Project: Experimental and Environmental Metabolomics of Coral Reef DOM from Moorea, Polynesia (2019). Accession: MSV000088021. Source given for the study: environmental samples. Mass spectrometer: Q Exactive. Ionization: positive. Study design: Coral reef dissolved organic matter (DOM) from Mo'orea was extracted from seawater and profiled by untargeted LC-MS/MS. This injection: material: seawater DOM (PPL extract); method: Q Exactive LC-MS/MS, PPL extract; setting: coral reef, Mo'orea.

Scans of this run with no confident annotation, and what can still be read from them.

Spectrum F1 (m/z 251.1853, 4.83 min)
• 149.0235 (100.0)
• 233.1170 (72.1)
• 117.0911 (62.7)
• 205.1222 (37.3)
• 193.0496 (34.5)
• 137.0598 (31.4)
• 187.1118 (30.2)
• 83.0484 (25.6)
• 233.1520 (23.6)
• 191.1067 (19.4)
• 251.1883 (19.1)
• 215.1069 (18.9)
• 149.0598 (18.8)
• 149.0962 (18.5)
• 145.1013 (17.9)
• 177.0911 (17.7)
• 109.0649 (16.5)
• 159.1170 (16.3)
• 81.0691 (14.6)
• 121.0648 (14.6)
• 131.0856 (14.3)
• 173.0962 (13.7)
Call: Ion C12H27O5+, likely [M+H]+ of C12H26O5; structure open. Much of the strong signal is not assigned to this ion.

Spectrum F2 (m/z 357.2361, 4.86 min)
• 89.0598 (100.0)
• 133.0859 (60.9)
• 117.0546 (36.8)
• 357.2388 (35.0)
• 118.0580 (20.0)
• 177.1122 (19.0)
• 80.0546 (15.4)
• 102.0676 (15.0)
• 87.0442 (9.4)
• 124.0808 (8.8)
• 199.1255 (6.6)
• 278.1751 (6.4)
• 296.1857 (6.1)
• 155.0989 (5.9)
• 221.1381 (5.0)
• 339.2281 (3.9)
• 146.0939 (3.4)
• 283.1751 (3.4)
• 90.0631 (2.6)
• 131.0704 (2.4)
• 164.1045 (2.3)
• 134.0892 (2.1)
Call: By mass alone: 133.0859 C6H13O3+, 117.0546 C5H9O3+, 89.0598 C4H9O2+, 87.0442 C4H7O2+. Formula: undetermined. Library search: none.

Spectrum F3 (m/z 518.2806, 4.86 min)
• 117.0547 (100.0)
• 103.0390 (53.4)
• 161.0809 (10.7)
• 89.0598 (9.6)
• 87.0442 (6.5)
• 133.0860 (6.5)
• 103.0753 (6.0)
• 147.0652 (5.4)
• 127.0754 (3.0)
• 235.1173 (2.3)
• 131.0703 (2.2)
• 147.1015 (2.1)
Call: Tentatively COC(=O)COCCOCCOCCOCCOCCOCCOCCOCCOCC(=O)O (C21H40O13, [M+NH4]+). Likely class: Carboxylic acids and derivatives.
Fragment ions: 87.0442 C4H7O2+ | 89.0598 C4H9O2+ | 103.0390 C4H7O3+ | 103.0753 C5H11O2+ | 117.0547 C5H9O3+ | 133.0860 C6H13O3+ | 147.0652 C6H11O4+ | 161.0809 C7H13O4+
Chance of each structure for C21H40O13 [M+NH4]+: COC(=O)COCCOCCOCCOCCOCCOCCOCCOCCOCC(=O)O: 67% | not listed: 33%

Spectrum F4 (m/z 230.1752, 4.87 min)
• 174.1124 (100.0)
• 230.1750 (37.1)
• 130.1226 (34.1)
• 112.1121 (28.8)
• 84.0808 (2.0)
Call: Likely Icaridin, CCC(C)OC(=O)N1CCCCC1CCO (C12H23NO3, [M+H]+). Likely class: Piperidines.
Fragment ions: 112.1121 C7H14N+ | 130.1226 C7H16NO+ | 174.1124 C8H16NO3+ | 230.1750 C12H24NO3+ (precursor)
Chance of each structure for C12H23NO3 [M+H]+: Icaridin, CCC(C)OC(=O)N1CCCCC1CCO: 81% | not listed: 19%

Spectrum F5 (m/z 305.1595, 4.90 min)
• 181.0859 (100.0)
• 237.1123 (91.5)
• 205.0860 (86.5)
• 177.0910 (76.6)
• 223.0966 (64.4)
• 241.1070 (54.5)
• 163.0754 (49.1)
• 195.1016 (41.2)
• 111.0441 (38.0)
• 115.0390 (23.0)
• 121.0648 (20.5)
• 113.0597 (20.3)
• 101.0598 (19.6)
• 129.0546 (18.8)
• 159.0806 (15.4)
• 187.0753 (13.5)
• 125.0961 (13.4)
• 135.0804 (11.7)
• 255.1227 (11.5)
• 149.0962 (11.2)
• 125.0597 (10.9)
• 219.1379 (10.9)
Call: Ion C14H25O7+, likely [M+H]+ of C14H24O7; structure open.
Fragment ions: 101.0598 C5H9O2+ | 111.0441 C6H7O2+ | 113.0597 C6H9O2+ | 115.0390 C5H7O3+ | 121.0648 C8H9O+ | 125.0597 C7H9O2+ | 125.0961 C8H13O+ | 129.0546 C6H9O3+ | 135.0804 C9H11O+ | 149.0962 C10H13O+ | 159.0806 C11H11O+ | 163.0754 C10H11O2+ | 177.0910 C11H13O2+ | 187.0753 C12H11O2+ | 195.1016 C11H15O3+ | 205.0860 C12H13O3+ | 223.0966 C12H15O4+ | 237.1123 C13H17O4+ | 241.1070 C12H17O5+ | 255.1227 C13H19O5+

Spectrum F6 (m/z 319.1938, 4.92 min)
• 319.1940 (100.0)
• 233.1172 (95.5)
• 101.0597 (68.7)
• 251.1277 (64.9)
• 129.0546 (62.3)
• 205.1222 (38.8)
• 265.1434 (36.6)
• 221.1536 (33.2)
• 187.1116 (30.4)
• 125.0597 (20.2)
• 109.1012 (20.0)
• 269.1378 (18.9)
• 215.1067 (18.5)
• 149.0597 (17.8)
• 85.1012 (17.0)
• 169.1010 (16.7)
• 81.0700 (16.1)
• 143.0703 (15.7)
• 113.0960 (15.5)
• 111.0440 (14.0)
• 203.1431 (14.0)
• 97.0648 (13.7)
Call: By mass alone: 169.1010 C13H13+, 143.0703 C7H11O3+, 129.0546 C6H9O3+, 113.0960 C7H13O+, 111.0440 C6H7O2+, 109.1012 C8H13+, 101.0597 C5H9O2+, 97.0648 C6H9O+, 85.1012 C6H13+, 81.0700 C6H9+. Formula: undetermined. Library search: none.

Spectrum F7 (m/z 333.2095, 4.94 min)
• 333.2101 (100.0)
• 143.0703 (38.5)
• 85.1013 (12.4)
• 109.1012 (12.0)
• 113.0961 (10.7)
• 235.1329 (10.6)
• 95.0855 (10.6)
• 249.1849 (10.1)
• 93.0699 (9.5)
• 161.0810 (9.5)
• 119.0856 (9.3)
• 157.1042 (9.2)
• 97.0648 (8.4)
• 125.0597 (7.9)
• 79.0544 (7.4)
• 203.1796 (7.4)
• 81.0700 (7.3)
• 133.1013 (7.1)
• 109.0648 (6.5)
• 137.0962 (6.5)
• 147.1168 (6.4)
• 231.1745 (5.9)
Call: Tentative formulas, best first: C17H33O4S+ (score 0.82, explains 95%). Top candidate: [M+H]+ of C17H32O4S. Assuming C17H33O4S+: fragments: 249.1849 C16H25O2+, 231.1745 C16H23O+, 203.1796 C15H23+, 161.0810 C7H13O4+, 157.1042 C9H17S+, 147.1168 C11H15+, 143.0703 C7H11O3+, 137.0962 C9H13O+, 133.1013 C10H13+, 125.0597 C7H9O2+, 119.0856 C9H11+, 113.0961 C7H13O+, 109.1012 C8H13+, 109.0648 C7H9O+, 97.0648 C6H9O+, 95.0855 C7H11+, 93.0699 C7H9+, 85.1013 C6H13+, 81.0700 C6H9+, 79.0544 C6H7+. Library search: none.

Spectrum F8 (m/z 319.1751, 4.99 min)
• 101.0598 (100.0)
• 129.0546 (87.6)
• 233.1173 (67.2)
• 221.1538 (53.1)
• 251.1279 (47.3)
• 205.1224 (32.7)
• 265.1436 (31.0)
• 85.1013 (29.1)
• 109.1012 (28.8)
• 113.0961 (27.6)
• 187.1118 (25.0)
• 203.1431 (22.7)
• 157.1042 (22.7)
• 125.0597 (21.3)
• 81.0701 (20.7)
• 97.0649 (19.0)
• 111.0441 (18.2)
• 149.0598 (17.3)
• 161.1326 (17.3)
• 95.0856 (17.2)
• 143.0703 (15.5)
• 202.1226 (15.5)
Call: Tentative composition C15H27O7+.
Fragment ions: 81.0701 C6H9+ | 85.1013 C6H13+ | 95.0856 C7H11+ | 97.0649 C6H9O+ | 101.0598 C5H9O2+ | 109.1012 C8H13+ | 111.0441 C6H7O2+ | 113.0961 C7H13O+ | 125.0597 C7H9O2+ | 129.0546 C6H9O3+ | 143.0703 C7H11O3+ | 149.0598 C9H9O2+ | 161.1326 C12H17+ | 187.1118 C13H15O+ | 203.1431 C14H19O+ | 205.1224 C13H17O2+ | 221.1538 C14H21O2+ | 233.1173 C14H17O3+ | 251.1279 C14H19O4+ | 265.1436 C15H21O4+

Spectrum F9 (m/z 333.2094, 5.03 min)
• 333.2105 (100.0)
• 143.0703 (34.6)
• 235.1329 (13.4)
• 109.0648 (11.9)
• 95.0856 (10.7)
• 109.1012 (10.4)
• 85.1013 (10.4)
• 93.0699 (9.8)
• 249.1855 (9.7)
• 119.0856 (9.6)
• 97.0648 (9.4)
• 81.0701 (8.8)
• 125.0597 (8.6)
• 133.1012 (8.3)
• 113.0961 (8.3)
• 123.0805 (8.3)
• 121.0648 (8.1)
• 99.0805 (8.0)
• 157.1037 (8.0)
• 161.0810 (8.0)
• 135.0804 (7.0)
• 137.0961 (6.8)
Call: By mass alone: 161.0810 C7H13O4+, 143.0703 C7H11O3+, 133.1012 C10H13+, 125.0597 C7H9O2+, 123.0805 C8H11O+, 121.0648 C8H9O+, 119.0856 C9H11+, 113.0961 C7H13O+, 109.1012 C8H13+, 109.0648 C7H9O+, 99.0805 C6H11O+, 97.0648 C6H9O+, 95.0856 C7H11+, 93.0699 C7H9+, 85.1013 C6H13+, 81.0701 C6H9+. Formula: undetermined. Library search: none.

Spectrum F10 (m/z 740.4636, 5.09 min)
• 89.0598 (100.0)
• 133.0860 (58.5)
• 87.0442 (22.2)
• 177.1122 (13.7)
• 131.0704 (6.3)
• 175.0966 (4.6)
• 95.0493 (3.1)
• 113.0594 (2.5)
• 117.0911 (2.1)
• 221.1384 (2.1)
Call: Likely HO-PEG16-OH, OCCOCCOCCOCCOCCOCCOCCOCCOCCOCCOCCOCCOCCOCCOCCOCCO (C32H66O17, [M+NH4]+). Likely class: Organooxygen compounds.
Fragment ions: 87.0442 C4H7O2+ | 89.0598 C4H9O2+ | 131.0704 C6H11O3+ | 133.0860 C6H13O3+ | 175.0966 C8H15O4+ | 177.1122 C8H17O4+
Chance of each structure for C32H66O17 [M+NH4]+: HO-PEG16-OH, OCCOCCOCCOCCOCCOCCOCCOCCOCCOCCOCCOCCOCCOCCOCCOCCO: 82% | not listed: 18%

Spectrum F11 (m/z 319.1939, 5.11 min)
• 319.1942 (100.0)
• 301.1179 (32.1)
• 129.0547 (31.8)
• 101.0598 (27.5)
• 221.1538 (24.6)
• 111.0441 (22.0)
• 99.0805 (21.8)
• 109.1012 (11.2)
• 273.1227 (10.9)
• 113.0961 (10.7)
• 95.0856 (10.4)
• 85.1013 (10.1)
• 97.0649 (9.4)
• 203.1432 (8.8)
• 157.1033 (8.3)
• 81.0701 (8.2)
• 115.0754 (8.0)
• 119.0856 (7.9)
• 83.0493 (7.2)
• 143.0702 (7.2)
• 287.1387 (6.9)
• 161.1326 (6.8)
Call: By mass alone: 161.1326 C12H17+, 143.0702 C7H11O3+, 129.0547 C6H9O3+, 119.0856 C9H11+, 115.0754 C6H11O2+, 113.0961 C7H13O+, 111.0441 C6H7O2+, 109.1012 C8H13+, 101.0598 C5H9O2+, 99.0805 C6H11O+, 97.0649 C6H9O+, 95.0856 C7H11+, 85.1013 C6H13+, 83.0493 C5H7O+, 81.0701 C6H9+. Formula: undetermined. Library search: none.

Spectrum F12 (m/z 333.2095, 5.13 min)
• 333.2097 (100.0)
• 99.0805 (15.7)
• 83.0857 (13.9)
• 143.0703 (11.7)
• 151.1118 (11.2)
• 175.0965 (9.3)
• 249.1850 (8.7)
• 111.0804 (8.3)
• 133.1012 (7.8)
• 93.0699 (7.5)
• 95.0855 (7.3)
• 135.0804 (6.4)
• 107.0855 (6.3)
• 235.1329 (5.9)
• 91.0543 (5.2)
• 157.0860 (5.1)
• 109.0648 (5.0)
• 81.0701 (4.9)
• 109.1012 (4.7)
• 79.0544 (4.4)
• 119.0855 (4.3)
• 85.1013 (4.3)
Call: Tentative formulas, best first: C17H33O4S+ (score 0.85, explains 96%). Top candidate: [M+H]+ of C17H32O4S. Assuming C17H33O4S+: peaks explained: 249.1850 C16H25O2+, 175.0965 C8H15O4+, 157.0860 C8H13O3+, 151.1118 C10H15O+, 143.0703 C7H11O3+, 135.0804 C9H11O+, 133.1012 C10H13+, 119.0855 C9H11+, 111.0804 C7H11O+, 109.1012 C8H13+, 109.0648 C7H9O+, 107.0855 C8H11+, 99.0805 C6H11O+, 95.0855 C7H11+, 93.0699 C7H9+, 91.0543 C7H7+, 85.1013 C6H13+, 83.0857 C6H11+, 81.0701 C6H9+, 79.0544 C6H7+. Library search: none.

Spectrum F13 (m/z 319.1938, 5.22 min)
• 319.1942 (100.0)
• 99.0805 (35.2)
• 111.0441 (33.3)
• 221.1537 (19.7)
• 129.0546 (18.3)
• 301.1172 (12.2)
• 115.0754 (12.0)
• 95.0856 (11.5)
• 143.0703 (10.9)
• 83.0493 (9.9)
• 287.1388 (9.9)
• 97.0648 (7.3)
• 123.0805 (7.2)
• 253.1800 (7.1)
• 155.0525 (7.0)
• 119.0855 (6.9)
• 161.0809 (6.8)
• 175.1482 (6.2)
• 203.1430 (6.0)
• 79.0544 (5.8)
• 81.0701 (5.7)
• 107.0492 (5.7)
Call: Tentative formulas, best first: C16H31O4S+ (score 0.71, explains 90%). Top candidate: [M+H]+ of C16H30O4S. Assuming C16H31O4S+: peaks explained: 253.1800 C15H25O3+, 221.1537 C14H21O2+, 203.1430 C14H19O+, 175.1482 C13H19+, 161.0809 C7H13O4+, 155.0525 C8H11OS+, 143.0703 C7H11O3+, 129.0546 C6H9O3+, 123.0805 C8H11O+, 119.0855 C9H11+, 115.0754 C6H11O2+, 111.0441 C6H7O2+, 107.0492 C7H7O+, 99.0805 C6H11O+, 97.0648 C6H9O+, 95.0856 C7H11+, 83.0493 C5H7O+, 81.0701 C6H9+, 79.0544 C6H7+. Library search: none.

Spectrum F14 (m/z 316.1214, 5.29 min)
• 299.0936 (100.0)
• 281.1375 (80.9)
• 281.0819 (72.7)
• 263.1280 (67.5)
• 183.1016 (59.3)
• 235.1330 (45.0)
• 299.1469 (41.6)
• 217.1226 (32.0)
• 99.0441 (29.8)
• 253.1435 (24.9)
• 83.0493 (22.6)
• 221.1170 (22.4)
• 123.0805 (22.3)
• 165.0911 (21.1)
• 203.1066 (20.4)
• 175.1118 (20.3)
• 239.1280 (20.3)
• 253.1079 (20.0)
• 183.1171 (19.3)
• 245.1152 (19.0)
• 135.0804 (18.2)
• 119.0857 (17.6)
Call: Ion C14H22NO5S+, likely [M+NH4]+ of C14H18O5S; structure open.
Fragment ions: 83.0493 C5H7O+ | 99.0441 C5H7O2+ | 119.0857 C9H11+ | 123.0805 C8H11O+ | 135.0804 C9H11O+ | 165.0911 C10H13O2+ | 175.1118 C12H15O+ | 183.1016 C10H15O3+ | 203.1066 C13H15O2+ | 217.1226 C14H17O2+ | 221.1170 C13H17O3+ | 235.1330 C14H19O3+ | 239.1280 C13H19O4+ | 253.1079 C13H17O5+ | 253.1435 C14H21O4+

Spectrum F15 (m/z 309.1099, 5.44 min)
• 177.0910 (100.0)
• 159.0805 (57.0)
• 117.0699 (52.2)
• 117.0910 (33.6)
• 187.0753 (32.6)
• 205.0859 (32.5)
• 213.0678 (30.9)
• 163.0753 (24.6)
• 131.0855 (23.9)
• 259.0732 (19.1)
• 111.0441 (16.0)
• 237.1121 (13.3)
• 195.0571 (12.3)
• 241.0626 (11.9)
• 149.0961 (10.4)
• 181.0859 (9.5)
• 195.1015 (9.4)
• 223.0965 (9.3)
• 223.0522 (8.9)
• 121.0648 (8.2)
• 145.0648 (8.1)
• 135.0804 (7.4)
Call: Likely calcium adduct ion: CaC10H23NO7+.

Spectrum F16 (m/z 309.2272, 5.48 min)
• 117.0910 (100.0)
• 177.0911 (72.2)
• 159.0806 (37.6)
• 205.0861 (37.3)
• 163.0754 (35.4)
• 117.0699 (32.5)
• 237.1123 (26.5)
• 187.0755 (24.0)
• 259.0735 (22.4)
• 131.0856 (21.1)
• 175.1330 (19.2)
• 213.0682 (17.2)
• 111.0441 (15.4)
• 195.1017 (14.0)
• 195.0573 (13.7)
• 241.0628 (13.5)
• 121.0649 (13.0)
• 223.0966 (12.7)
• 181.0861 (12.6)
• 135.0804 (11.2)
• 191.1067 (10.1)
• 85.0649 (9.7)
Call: Tentative composition C15H33O6+. A better scan would help confirm this.

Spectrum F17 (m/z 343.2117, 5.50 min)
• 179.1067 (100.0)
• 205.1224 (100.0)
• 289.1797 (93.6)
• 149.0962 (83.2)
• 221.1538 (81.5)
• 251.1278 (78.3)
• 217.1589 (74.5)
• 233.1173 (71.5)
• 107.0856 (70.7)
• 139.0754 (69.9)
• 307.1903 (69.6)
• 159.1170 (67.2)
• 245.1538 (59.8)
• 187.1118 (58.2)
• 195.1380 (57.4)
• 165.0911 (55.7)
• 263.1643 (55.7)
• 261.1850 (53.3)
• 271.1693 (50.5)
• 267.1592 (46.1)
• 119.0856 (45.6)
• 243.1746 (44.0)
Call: The ion is C18H31O6+.
Fragment ions: 107.0856 C8H11+ | 119.0856 C9H11+ | 139.0754 C8H11O2+ | 149.0962 C10H13O+ | 159.1170 C12H15+ | 165.0911 C10H13O2+ | 179.1067 C11H15O2+ | 187.1118 C13H15O+ | 195.1380 C12H19O2+ | 217.1589 C15H21O+ | 221.1538 C14H21O2+ | 243.1746 C17H23O+ | 245.1538 C16H21O2+ | 261.1850 C17H25O2+ | 263.1643 C16H23O3+ | 267.1592 C15H23O4+ | 271.1693 C18H23O2+ | 289.1797 C18H25O3+ | 307.1903 C18H27O4+

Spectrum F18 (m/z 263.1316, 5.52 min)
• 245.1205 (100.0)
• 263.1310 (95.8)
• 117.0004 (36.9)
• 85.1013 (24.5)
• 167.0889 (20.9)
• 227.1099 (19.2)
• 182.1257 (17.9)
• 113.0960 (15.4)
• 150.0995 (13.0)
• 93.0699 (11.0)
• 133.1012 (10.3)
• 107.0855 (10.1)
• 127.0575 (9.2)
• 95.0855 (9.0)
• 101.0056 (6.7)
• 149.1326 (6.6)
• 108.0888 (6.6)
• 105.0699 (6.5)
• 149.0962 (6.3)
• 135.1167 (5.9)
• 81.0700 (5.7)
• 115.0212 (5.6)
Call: Neutral losses: H2O to 245.1205, 2 H2O to 227.1099. Tentative formulas, best first: C12H23O4S+ (score 0.70, explains 86%). Top candidate: [M+H]+ of C12H22O4S. Assuming C12H23O4S+: peaks explained: 245.1205 C12H21O3S+, 227.1099 C12H19O2S+, 167.0889 C10H15S+, 149.1326 C11H17+, 149.0962 C10H13O+, 135.1167 C10H15+, 133.1012 C10H13+, 127.0575 C7H11S+, 117.0004 C4H5O2S+, 115.0212 C5H7OS+, 113.0960 C7H13O+, 107.0855 C8H11+, 105.0699 C8H9+, 101.0056 C4H5OS+, 95.0855 C7H11+, 93.0699 C7H9+, 85.1013 C6H13+, 81.0700 C6H9+. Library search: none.

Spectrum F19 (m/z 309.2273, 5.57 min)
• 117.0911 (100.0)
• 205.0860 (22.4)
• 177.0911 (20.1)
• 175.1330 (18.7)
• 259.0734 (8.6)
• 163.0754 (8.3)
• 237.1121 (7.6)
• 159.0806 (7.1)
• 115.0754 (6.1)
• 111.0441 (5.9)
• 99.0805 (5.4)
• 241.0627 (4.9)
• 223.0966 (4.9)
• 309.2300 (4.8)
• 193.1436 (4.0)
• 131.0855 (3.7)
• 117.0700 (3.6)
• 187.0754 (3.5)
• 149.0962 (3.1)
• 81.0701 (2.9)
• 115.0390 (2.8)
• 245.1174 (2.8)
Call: Tentative composition C15H33O6+.
Fragment ions: 99.0805 C6H11O+ | 111.0441 C6H7O2+ | 115.0754 C6H11O2+ | 117.0911 C6H13O2+ | 175.1330 C9H19O3+ | 309.2300 C15H33O6+ (precursor)
Chance of each structure for C15H32O6 [M+H]+: PPG (5), CC(O)COC(C)COC(C)COC(C)COC(C)CO: 15% | CC(O)COC(C)COCC(C)OCC(C)OCC(C)O: 4% | not listed: 81%

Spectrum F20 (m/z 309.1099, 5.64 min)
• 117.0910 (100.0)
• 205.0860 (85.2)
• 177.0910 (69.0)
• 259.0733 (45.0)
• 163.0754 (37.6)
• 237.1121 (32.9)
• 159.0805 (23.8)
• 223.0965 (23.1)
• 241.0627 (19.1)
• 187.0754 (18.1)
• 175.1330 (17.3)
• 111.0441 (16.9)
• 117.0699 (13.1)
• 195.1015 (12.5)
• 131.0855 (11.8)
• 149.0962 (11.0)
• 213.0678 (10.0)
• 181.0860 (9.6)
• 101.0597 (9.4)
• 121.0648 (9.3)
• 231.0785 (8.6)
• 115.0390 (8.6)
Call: Likely calcium adduct ion: CaC10H23NO7+.

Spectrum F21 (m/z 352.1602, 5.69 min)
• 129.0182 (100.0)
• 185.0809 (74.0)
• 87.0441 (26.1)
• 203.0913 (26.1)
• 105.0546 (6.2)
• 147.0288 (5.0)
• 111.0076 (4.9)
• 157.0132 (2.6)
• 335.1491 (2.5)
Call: Tentatively CCCCOC(=O)COC(=O)C(O)(CC(=O)OC)CC(=O)OC or a related isomer (C14H22O9, [M+NH4]+). Likely class: Carboxylic acids and derivatives.
Fragment ions: 87.0441 C4H7O2+ | 105.0546 C4H9O3+ | 111.0076 C5H3O3+ | 129.0182 C5H5O4+ | 147.0288 C5H7O5+ | 185.0809 C9H13O4+ | 203.0913 C9H15O5+

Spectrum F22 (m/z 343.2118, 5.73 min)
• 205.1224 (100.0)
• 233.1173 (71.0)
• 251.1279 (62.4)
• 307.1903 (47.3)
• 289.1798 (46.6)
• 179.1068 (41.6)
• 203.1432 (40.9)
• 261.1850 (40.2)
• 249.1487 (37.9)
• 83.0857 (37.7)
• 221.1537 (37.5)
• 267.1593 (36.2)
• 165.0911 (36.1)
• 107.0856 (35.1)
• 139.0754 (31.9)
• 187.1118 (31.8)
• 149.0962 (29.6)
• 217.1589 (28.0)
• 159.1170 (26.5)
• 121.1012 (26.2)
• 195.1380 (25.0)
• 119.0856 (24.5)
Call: Tentative composition C18H31O6+.
Fragment ions: 83.0857 C6H11+ | 107.0856 C8H11+ | 119.0856 C9H11+ | 139.0754 C8H11O2+ | 149.0962 C10H13O+ | 159.1170 C12H15+ | 165.0911 C10H13O2+ | 179.1068 C11H15O2+ | 187.1118 C13H15O+ | 195.1380 C12H19O2+ | 217.1589 C15H21O+ | 221.1537 C14H21O2+ | 249.1487 C15H21O3+ | 261.1850 C17H25O2+ | 267.1593 C15H23O4+ | 289.1798 C18H25O3+ | 307.1903 C18H27O4+
